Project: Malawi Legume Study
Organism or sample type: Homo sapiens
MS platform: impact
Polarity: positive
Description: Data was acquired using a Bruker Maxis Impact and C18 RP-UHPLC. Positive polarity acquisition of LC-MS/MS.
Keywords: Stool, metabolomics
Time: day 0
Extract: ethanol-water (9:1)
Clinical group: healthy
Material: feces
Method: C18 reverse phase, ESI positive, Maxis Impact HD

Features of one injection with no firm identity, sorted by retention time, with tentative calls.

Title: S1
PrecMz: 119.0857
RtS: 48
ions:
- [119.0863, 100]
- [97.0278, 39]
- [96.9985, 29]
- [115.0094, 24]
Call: Tentative composition C9H11+.

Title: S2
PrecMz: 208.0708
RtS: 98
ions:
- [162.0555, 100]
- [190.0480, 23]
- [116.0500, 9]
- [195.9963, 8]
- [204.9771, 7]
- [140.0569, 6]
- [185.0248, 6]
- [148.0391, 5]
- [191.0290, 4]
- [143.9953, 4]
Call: Formula candidates: C9H10N3O3+ (50% of fragment height).

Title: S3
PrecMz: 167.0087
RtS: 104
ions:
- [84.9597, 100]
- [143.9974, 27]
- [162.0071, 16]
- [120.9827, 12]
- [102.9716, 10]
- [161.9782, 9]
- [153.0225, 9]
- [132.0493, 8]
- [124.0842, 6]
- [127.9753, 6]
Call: Reads as inorganic or metal-containing ion. (p = 0.80)

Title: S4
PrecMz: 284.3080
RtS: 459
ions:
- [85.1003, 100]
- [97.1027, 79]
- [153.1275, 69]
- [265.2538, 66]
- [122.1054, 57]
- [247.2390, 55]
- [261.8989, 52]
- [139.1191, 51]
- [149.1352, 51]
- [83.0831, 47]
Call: Unknown.

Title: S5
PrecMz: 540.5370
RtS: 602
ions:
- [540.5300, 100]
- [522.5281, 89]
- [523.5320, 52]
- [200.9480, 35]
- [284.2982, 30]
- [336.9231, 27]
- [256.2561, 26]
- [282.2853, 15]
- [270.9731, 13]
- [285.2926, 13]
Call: Losses from the precursor: H2O to 522.5281.
